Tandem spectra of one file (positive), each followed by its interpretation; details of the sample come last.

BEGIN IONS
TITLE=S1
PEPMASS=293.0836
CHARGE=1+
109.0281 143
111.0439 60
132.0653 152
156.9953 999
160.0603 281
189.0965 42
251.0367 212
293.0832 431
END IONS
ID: Likely 4-((4-Isopropoxyphenyl)sulfonyl)phenol, CC(C)Oc1ccc(S(=O)(=O)c2ccc(O)cc2)cc1 (C15H16O4S, [M+H]+). Likely class: Benzene and substituted derivatives. Confidence 0.76. It comes off at 5.0 min.
Candidates for C15H16O4S [M+H]+, with the chance of each: 4-((4-Isopropoxyphenyl)sulfonyl)phenol, CC(C)Oc1ccc(S(=O)(=O)c2ccc(O)cc2)cc1, p=0.76; something else, p=0.24
Annotated peaks: 109.0281 C6H5O2+; 111.0439 C6H7O2+; 156.9953 C6H5O3S+ from *S(=O)(=O)c1ccc(O)cc1; 251.0367 C12H11O4S+; 293.0832 precursor

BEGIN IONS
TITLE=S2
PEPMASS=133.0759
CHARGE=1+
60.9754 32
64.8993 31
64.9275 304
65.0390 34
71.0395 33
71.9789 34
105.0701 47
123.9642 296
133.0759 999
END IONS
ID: By mass alone: 105.0701 C8H9+, 65.0390 C5H5+. Formula: undetermined. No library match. It comes off at 11.7 min.

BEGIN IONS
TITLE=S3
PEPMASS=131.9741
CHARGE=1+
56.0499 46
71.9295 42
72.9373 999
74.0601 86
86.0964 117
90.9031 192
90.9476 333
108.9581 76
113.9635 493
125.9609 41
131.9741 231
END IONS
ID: Reads as inorganic or metal-containing ion. Confidence 0.80. It comes off at 1.1 min.

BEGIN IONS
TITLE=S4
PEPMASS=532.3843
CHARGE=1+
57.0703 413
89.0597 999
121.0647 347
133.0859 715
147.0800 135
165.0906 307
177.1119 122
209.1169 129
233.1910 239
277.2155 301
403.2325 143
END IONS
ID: Likely CC(C)(C)CC(C)(C)c1ccc(OCCOCCOCCOCCOCCOCCOCCO)cc1 (C28H50O8, [M+NH4]+). Likely class: Benzene and substituted derivatives. Confidence 0.78. It comes off at 6.5 min.
Candidates for C28H50O8 [M+NH4]+, with the chance of each: CC(C)(C)CC(C)(C)c1ccc(OCCOCCOCCOCCOCCOCCOCCO)cc1, p=0.78; something else, p=0.22
Annotated peaks: 57.0703 C4H9+ from *C(C)(C)C; 121.0647 C8H9O+; 147.0800 C10H11O+; 165.0906 C10H13O2+; 209.1169 C12H17O3+; 277.2155 C18H29O2+ from *CCOCCOc1ccc(C(C)(C)CC(C)(C)C)cc1; 403.2325 C20H35O8+ from *c1ccc(OCCOCCOCCOCCOCCOCCOCCO)cc1

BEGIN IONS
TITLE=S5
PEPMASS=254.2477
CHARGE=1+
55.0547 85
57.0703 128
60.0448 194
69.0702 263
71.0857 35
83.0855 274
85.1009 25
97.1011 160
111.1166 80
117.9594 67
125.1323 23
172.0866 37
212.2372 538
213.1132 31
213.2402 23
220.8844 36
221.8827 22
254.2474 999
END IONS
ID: Likely formula C16H31NO ([M+H]+, ion C16H32NO+). Confidence 0.80. It comes off at 11.8 min.
Annotated peaks: 55.0547 C4H7+; 57.0703 C4H9+; 60.0448 C2H6NO+; 69.0702 C5H9+; 71.0857 C5H11+; 83.0855 C6H11+; 85.1009 C6H13+; 97.1011 C7H13+; 111.1166 C8H15+; 125.1323 C9H17+; 212.2372 C14H30N+; 254.2474 precursor

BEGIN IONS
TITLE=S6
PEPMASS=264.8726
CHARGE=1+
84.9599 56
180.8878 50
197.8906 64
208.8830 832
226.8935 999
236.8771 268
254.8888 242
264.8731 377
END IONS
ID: Reads as inorganic or metal-containing ion. Confidence 0.80. It comes off at 12.1 min.

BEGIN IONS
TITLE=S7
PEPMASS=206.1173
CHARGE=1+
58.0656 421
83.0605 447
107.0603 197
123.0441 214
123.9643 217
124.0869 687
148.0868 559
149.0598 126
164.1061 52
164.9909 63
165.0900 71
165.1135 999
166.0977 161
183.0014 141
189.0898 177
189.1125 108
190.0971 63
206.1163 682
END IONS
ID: Ion formula probably C12H16NO2+. The call may need more than this one scan. It comes off at 11.8 min.

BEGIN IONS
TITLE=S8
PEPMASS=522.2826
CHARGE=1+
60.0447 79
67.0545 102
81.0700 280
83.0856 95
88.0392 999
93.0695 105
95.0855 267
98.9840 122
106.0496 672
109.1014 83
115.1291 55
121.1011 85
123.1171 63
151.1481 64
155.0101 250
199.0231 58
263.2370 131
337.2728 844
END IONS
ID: A weak lead: LPS 18:2, C24H44NO9P, [M+H]+. Confidence 0.65. It comes off at 5.9 min.
Annotated peaks: 60.0447 C2H6NO+; 67.0545 C5H7+; 81.0700 C6H9+; 83.0856 C6H11+; 88.0392 C3H6NO2+; 93.0695 C7H9+; 95.0855 C7H11+; 98.9840 H4O4P+; 106.0496 C3H8NO3+; 109.1014 C8H13+; 121.1011 C9H13+; 123.1171 C9H15+; 151.1481 C11H19+; 155.0101 C3H8O5P+; 199.0231 C8H7O6+; 263.2370 C18H31O+; 337.2728 C21H37O3+

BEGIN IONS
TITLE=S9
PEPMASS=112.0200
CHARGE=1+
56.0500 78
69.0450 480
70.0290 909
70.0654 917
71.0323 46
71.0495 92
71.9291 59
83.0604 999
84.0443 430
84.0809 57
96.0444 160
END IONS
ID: Formula: undetermined. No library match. It comes off at 11.7 min.

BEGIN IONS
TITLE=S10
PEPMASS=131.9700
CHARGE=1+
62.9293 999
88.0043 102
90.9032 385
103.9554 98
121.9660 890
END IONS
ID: Reads as inorganic or metal-containing ion. Confidence 0.80. It comes off at 7.8 min.

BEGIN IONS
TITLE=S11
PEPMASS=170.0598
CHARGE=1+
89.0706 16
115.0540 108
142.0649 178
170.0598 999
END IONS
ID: [M+H-H2O]+ of C11H9NO2; best candidate, uncertain: Indoleacrylic acid, O=C(O)C=Cc1c[nH]c2ccccc12. Confidence 0.50. It comes off at 0.9 min.
Candidates for C11H9NO2 [M+H-H2O]+, with the chance of each: Indoleacrylic acid, O=C(O)C=Cc1c[nH]c2ccccc12, p=0.50; 3-amino-2-naphthoic acid, Nc1cc2ccccc2cc1C(=O)O, p=0.09; something else, p=0.41
Annotated peaks: 115.0540 C9H7+; 142.0649 C10H8N+; 170.0598 precursor

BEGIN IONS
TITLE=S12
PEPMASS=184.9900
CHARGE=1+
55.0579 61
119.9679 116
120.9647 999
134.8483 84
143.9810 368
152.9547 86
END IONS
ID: Reads as inorganic or metal-containing ion. Confidence 0.80. It comes off at 10.6 min.

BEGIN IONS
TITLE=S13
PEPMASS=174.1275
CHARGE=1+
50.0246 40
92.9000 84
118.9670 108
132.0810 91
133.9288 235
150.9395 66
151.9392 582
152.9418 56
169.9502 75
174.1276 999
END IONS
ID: Ion formula probably C12H16N+. The call may need more than this one scan. It comes off at 9.0 min.

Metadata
Species: Mus musculus
MS platform: Q Exactive
Sample metadata: strain: C57BL/6N; method: C18 reverse phase, positive mode, Q Exactive; social defeat: no (home cage control); treatment: vehicle (borate-buffered saline); latitude and longitude as deposited: 40.10 N, 107.25 W; material: blood plasma; setting: chronic disruption of rhythms; time: day 64
Title: ONR Primary - plasma
